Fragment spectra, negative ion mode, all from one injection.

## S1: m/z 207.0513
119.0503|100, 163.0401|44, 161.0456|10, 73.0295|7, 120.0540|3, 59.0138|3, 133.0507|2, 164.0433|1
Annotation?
Ion formula probably C7H11O7-. Much of the strong signal is not assigned to this ion. The spectrum may be mixed. RT 210 s. Collision energy 30.

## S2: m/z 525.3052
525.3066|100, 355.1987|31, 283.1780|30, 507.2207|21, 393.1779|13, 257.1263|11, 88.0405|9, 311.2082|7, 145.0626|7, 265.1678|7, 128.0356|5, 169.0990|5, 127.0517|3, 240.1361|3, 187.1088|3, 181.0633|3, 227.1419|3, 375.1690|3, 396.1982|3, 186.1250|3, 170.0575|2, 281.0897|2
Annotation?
Low-mass fragments fit 170.0575 C6H8N3O3-, 128.0356 C5H6NO3-, 127.0517 C5H7N2O2-, 88.0405 C3H6NO2-. RT 209 s. Collision energy 30.

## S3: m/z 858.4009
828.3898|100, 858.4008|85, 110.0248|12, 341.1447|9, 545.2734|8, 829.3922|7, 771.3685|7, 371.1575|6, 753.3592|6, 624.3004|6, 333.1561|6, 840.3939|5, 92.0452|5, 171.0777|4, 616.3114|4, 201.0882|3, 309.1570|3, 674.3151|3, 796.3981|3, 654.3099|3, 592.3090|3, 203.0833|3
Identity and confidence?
Likely formula C39H57N9O13 ([M-H]-, ion C39H56N9O13-). RT 210 s. Collision energy 30.
Peaks: 110.0248 C5H4NO2-; 171.0777 C7H11N2O3-; 341.1447 C13H25O10-; 545.2734 C26H37N6O7-; 624.3004 C27H42N7O10-; 771.3685 C36H51N8O11-; 828.3898 C38H54N9O12-; 858.4008 precursor

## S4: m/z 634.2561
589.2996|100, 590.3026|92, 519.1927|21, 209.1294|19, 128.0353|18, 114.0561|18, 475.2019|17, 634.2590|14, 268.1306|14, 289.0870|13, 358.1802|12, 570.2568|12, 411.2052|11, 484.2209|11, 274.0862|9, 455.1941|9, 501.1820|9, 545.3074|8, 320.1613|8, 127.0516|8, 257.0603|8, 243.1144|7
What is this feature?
Likely formula C29H41N5O9S ([M-H]-, ion C29H40N5O9S-). Much of the strong signal is not assigned to this ion. RT 210 s. Collision energy 30.

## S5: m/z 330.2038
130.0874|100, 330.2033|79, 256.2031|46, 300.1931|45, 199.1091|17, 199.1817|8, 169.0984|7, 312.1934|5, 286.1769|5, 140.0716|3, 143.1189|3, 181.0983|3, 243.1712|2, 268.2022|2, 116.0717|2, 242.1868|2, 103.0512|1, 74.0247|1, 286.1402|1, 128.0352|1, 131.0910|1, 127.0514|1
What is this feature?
[M-H]- of C15H29N3O5; a weak lead is Ser-Leu-Ile, CCC(C)C(NC(=O)C(CC(C)C)NC(=O)C(N)CO)C(=O)O or something close to it. Likely class: Carboxylic acids and derivatives. RT 210 s. Collision energy 30.
Ranked candidates for C15H29N3O5 [M-H]-: Ser-Leu-Leu, CC(C)CC(NC(=O)C(CC(C)C)NC(=O)C(N)CO)C(=O)O (0.06); Ser-Ile-Leu, CCC(C)C(NC(=O)C(N)CO)C(=O)NC(CC(C)C)C(=O)O (0.05); Ser-Ile-Ile, CCC(C)C(NC(=O)C(NC(=O)C(N)CO)C(C)CC)C(=O)O (0.04); Ser-Leu-Ile, CCC(C)C(NC(=O)C(CC(C)C)NC(=O)C(N)CO)C(=O)O (0.04); other (0.81)
Peaks: 130.0874 C6H12NO2-; 169.0984 C8H13N2O2-; 199.1091 C9H15N2O3-; 199.1817 C11H23N2O-; 256.2031 C13H26N3O2-; 286.1769 C13H24N3O4-; 300.1931 C14H26N3O4-; 312.1934 C15H26N3O4-; 330.2033 precursor

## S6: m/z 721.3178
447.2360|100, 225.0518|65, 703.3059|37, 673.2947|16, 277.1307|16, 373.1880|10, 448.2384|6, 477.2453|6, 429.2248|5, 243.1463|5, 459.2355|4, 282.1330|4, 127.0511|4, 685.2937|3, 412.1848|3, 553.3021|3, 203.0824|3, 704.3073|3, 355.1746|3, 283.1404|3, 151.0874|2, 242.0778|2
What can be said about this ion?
Likely formula C31H46N8O12 ([M-H]-, ion C31H45N8O12-). RT 210 s. Collision energy 30.
Peaks: 225.0518 C9H9N2O5-; 243.1463 C10H19N4O3-; 277.1307 C13H17N4O3-; 373.1880 C19H25N4O4-; 673.2947 C30H41N8O10-; 703.3059 C31H43N8O11-

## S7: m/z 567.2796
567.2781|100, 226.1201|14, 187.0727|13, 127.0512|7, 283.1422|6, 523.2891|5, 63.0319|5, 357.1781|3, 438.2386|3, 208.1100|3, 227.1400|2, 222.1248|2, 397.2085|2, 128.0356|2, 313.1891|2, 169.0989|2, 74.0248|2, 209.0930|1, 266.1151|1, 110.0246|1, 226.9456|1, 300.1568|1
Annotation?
Likely formula C25H40N6O9 ([M-H]-, ion C25H39N6O9-). RT 209 s. Collision energy 30.
Peaks: 74.0248 C2H4NO2-; 110.0246 C5H4NO2-; 127.0512 C5H7N2O2-; 128.0356 C5H6NO3-; 169.0989 C8H13N2O2-; 187.0727 C7H11N2O4-; 208.1100 C10H14N3O2-; 209.0930 C10H13N2O3-; 222.1248 C11H16N3O2-; 226.1201 C10H16N3O3-; 227.1400 C11H19N2O3-; 266.1151 C12H16N3O4-; 283.1422 C14H21NO5-•; 300.1568 C13H22N3O5-; 313.1891 C14H25N4O4-; 357.1781 C15H25N4O6-; 397.2085 C18H29N4O6-; 438.2386 C23H30N6O3-•; 523.2891 C24H39N6O7-; 567.2781 precursor

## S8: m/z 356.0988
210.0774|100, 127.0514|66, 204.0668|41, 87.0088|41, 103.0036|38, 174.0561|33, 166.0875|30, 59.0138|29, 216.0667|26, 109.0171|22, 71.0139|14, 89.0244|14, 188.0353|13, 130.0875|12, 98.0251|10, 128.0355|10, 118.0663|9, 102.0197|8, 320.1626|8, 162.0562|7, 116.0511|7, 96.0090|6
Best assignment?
Ion formula probably C15H18NO9-. RT 210 s. Collision energy 30.
Peaks: 59.0138 C2H3O2-; 71.0139 C3H3O2-; 87.0088 C3H3O3-; 89.0244 C3H5O3-; 96.0090 C4H2NO2-; 98.0251 C4H4NO2-; 102.0197 C3H4NO3-; 103.0036 C3H3O4-; 109.0171 C5H3NO2-•; 116.0511 C8H6N-; 118.0663 C8H8N-; 128.0355 C5H6NO3-; 130.0875 C6H12NO2-; 162.0562 C9H8NO2-; 166.0875 C9H12NO2-; 174.0561 C10H8NO2-; 188.0353 C10H6NO3-; 204.0668 C11H10NO3-; 210.0774 C10H12NO4-; 216.0667 C12H10NO3-

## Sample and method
Species: Lacticaseibacillus casei
MS platform: Thermo Orbitrap Exploris 120
Sample metadata: genotype: wild type; medium: MRS; time: 2 hours; material: bacterial cells; dose: 1.5 mM; treatment: hydrogen peroxide oxidative stress; method: negative ion mode, reversed phase
Study: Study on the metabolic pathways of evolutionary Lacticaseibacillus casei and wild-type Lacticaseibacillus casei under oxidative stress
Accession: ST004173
